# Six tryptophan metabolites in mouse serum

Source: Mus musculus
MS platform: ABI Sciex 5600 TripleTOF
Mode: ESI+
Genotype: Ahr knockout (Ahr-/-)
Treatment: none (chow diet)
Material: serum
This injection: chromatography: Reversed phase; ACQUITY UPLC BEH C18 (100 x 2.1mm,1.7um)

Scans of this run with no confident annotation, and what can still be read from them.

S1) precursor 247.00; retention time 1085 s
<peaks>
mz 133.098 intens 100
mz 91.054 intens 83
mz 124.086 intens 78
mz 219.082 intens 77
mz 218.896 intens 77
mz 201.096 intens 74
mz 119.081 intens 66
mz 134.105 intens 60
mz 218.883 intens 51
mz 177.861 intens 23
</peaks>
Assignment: Reads as inorganic or metal-containing ion. A better scan would help confirm this. Confidence 0.78.

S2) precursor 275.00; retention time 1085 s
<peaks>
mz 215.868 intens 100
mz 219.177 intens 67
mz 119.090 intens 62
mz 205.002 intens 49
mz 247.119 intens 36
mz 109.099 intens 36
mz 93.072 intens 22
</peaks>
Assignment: Reads as inorganic or metal-containing ion. A better scan would help confirm this. Confidence 0.78.

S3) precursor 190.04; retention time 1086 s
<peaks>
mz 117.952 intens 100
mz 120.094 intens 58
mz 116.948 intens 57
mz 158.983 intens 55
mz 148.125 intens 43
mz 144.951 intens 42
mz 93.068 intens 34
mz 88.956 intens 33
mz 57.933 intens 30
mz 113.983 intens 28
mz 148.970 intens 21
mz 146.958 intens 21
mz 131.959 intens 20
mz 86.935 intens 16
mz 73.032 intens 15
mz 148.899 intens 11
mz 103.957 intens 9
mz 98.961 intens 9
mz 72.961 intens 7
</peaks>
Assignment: Reads as inorganic or metal-containing ion. A better scan would help confirm this. Confidence 0.78.

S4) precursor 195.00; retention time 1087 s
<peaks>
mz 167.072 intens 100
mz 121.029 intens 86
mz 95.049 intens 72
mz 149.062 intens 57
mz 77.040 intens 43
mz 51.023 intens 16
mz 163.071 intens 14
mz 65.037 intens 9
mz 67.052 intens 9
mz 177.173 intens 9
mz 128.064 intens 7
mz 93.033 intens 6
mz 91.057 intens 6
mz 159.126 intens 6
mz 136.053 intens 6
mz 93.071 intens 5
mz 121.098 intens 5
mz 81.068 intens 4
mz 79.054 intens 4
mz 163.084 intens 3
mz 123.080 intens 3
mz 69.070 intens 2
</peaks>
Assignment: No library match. Formula: undetermined.

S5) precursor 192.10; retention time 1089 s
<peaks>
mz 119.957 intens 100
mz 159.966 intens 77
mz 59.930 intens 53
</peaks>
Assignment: Reads as inorganic or metal-containing ion. A better scan would help confirm this. Confidence 0.78.

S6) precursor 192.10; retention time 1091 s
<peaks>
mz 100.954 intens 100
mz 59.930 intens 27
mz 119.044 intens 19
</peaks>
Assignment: Reads as inorganic or metal-containing ion. A better scan would help confirm this. Confidence 0.78.

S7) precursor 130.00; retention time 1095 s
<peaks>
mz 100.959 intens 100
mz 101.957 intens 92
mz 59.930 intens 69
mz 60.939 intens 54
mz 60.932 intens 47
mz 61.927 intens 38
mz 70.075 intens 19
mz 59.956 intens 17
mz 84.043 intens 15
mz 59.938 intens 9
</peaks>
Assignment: Reads as inorganic or metal-containing ion. Confidence 0.80.

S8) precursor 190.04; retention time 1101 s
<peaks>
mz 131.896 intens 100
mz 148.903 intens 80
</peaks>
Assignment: Reads as inorganic or metal-containing ion. A better scan would help confirm this. Confidence 0.78.

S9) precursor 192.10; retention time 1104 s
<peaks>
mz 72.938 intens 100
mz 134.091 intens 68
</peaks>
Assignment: Reads as inorganic or metal-containing ion. A better scan would help confirm this. Confidence 0.78.

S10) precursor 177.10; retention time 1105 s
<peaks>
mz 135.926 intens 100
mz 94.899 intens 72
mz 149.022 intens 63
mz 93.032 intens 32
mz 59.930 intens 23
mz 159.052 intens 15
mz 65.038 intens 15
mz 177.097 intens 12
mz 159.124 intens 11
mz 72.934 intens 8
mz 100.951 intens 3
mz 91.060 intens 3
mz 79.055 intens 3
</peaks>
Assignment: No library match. Formula: undetermined. Low-mass fragments fit 65.038 C5H5+.

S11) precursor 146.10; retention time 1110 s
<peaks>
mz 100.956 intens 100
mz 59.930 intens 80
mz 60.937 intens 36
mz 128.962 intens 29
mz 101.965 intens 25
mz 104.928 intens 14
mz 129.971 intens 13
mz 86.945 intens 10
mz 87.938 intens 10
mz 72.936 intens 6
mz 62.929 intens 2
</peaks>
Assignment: Reads as inorganic or metal-containing ion. Confidence 0.80.

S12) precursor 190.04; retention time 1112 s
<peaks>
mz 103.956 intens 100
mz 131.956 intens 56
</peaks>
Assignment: Reads as inorganic or metal-containing ion. A better scan would help confirm this. Confidence 0.78.

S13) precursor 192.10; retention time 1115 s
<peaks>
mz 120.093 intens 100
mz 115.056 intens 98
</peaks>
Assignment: Reads as inorganic or metal-containing ion. A better scan would help confirm this. Confidence 0.78.

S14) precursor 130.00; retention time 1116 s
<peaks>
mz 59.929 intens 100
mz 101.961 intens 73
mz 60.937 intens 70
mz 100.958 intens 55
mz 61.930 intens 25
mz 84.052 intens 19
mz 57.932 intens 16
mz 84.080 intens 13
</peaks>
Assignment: Reads as inorganic or metal-containing ion. Confidence 0.80.

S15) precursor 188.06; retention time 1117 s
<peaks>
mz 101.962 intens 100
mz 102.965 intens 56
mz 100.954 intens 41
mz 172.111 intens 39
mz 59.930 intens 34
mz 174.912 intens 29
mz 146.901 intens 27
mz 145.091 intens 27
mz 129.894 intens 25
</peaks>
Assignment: Reads as inorganic or metal-containing ion. Confidence 0.80.

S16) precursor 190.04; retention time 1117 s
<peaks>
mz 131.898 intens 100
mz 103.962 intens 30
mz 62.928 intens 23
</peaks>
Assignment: Reads as inorganic or metal-containing ion. A better scan would help confirm this. Confidence 0.78.

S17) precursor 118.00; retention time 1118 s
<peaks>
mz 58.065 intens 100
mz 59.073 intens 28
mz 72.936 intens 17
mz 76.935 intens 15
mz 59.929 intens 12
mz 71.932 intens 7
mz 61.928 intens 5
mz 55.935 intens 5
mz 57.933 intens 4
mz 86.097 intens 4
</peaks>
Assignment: Reads as inorganic or metal-containing ion. A better scan would help confirm this. Confidence 0.78.

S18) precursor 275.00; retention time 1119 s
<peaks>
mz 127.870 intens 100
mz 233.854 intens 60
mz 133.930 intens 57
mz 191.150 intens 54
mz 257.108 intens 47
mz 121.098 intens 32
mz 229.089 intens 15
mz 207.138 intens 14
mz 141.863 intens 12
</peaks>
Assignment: Reads as inorganic or metal-containing ion. A better scan would help confirm this. Confidence 0.78.

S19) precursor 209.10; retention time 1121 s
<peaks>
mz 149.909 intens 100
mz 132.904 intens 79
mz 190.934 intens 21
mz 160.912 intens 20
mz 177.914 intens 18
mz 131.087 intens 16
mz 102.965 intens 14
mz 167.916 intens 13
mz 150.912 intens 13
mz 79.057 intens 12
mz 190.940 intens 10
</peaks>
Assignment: Reads as inorganic or metal-containing ion. Confidence 0.80.
